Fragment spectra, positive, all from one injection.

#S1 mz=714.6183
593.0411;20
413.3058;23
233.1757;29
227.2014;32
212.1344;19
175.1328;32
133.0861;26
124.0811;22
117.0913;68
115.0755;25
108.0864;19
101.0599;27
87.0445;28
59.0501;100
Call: Best ion formula, uncertain: C47H81NNaO2+. Another ion of the same compound would help confirm this. (p = 0.63). It comes off at 189 s. CE 20.
Assigned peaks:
m/z 59.0501 C3H7O+
m/z 87.0445 C4H7O2+
m/z 101.0599 C5H9O2+
m/z 115.0755 C6H11O2+
m/z 117.0913 C6H13O2+
m/z 227.2014 C14H27O2+

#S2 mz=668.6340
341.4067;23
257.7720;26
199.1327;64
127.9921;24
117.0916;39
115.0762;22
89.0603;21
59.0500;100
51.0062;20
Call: Best ion formula, uncertain: C45H82NO2+. (p = 0.58). It comes off at 190 s. CE 20.
Assigned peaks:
m/z 59.0500 C3H7O+
m/z 115.0762 C6H11O2+
m/z 117.0916 C6H13O2+

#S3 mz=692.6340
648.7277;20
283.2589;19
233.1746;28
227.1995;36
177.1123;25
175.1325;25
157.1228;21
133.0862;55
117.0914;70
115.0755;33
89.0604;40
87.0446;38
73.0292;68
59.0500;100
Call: Best ion formula, uncertain: C47H82NO2+. (p = 0.56). It comes off at 190 s. CE 20.
Assigned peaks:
m/z 59.0500 C3H7O+
m/z 73.0292 C3H5O2+
m/z 87.0446 C4H7O2+
m/z 115.0755 C6H11O2+
m/z 117.0914 C6H13O2+
m/z 227.1995 C14H27O2+
Chance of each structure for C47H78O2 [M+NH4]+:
0.06 CCCCCC=CCC=CCC=CCCCCC(=O)OC1CCC2(C)C(=CCC3C2CCC2(C)C(C(C)CCC(CC)C(C)C)CCC32)C1
0.05 CCCCCC=CCC=CCC=CCC=CCCCC(=O)OC1CCC2(C)C(CCC3C2CCC2(C)C(C(C)CCCC(C)C)CCC32)C1
0.89 none of these

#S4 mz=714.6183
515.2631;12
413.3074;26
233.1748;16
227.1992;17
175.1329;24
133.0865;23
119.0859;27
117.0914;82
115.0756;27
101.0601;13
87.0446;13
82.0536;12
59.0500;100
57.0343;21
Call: Best ion formula, uncertain: C47H81NNaO2+. Another ion of the same compound would help confirm this. (p = 0.51). It comes off at 191 s. CE 20.
Assigned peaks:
m/z 57.0343 C3H5O+
m/z 59.0500 C3H7O+
m/z 87.0446 C4H7O2+
m/z 101.0601 C5H9O2+
m/z 115.0756 C6H11O2+
m/z 117.0914 C6H13O2+
m/z 119.0859 C9H11+
m/z 227.1992 C14H27O2+

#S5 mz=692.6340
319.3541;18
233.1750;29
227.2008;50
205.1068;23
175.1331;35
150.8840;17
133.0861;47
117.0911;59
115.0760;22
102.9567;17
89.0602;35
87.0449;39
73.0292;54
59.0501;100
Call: Best ion formula, uncertain: C47H82NO2+. (p = 0.56). It comes off at 192 s. CE 20.
Assigned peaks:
m/z 59.0501 C3H7O+
m/z 73.0292 C3H5O2+
m/z 87.0449 C4H7O2+
m/z 115.0760 C6H11O2+
m/z 117.0911 C6H13O2+
m/z 227.2008 C14H27O2+
Chance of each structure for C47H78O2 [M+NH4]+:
0.06 CCCCCC=CCC=CCC=CCCCCC(=O)OC1CCC2(C)C(=CCC3C2CCC2(C)C(C(C)CCC(CC)C(C)C)CCC32)C1
0.05 CCCCCC=CCC=CCC=CCC=CCCCC(=O)OC1CCC2(C)C(CCC3C2CCC2(C)C(C(C)CCCC(C)C)CCC32)C1
0.89 none of these

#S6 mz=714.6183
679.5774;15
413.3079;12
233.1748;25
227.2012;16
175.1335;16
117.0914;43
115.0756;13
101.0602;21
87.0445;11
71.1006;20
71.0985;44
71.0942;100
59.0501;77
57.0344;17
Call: Best ion formula, uncertain: C47H81NNaO2+. Another ion of the same compound would help confirm this. (p = 0.60). It comes off at 193 s. CE 20.
Assigned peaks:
m/z 57.0344 C3H5O+
m/z 59.0501 C3H7O+
m/z 87.0445 C4H7O2+
m/z 101.0602 C5H9O2+
m/z 115.0756 C6H11O2+
m/z 117.0914 C6H13O2+
m/z 227.2012 C14H27O2+

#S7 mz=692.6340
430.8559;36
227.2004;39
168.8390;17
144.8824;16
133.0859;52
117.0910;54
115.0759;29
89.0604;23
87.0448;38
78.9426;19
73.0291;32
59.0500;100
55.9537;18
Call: Best ion formula, uncertain: C47H82NO2+. A better scan would help confirm this. (p = 0.67). It comes off at 194 s. CE 20.
Assigned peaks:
m/z 59.0500 C3H7O+
m/z 73.0291 C3H5O2+
m/z 87.0448 C4H7O2+
m/z 115.0759 C6H11O2+
m/z 117.0910 C6H13O2+
m/z 227.2004 C14H27O2+

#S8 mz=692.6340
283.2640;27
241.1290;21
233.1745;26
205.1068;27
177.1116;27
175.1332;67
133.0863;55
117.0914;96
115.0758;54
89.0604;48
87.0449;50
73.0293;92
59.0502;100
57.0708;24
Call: Best ion formula, uncertain: C47H82NO2+. (p = 0.56). It comes off at 196 s. CE 20.
Assigned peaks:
m/z 57.0708 C4H9+
m/z 59.0502 C3H7O+
m/z 73.0293 C3H5O2+
m/z 87.0449 C4H7O2+
m/z 115.0758 C6H11O2+
m/z 117.0914 C6H13O2+
m/z 283.2640 C18H35O2+
Chance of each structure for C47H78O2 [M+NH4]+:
0.06 CCCCCC=CCC=CCC=CCCCCC(=O)OC1CCC2(C)C(=CCC3C2CCC2(C)C(C(C)CCC(CC)C(C)C)CCC32)C1
0.05 CCCCCC=CCC=CCC=CCC=CCCCC(=O)OC1CCC2(C)C(CCC3C2CCC2(C)C(C(C)CCCC(C)C)CCC32)C1
0.89 none of these

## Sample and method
Organism: Homo sapiens
Mass spectrometer: Thermo Q Exactive Plus Orbitrap
Study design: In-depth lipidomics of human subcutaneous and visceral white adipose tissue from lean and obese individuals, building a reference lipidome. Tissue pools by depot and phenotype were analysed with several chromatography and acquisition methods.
Clinical group: lean
Material: adipose tissue
Run details: depot location: Visceral
Project: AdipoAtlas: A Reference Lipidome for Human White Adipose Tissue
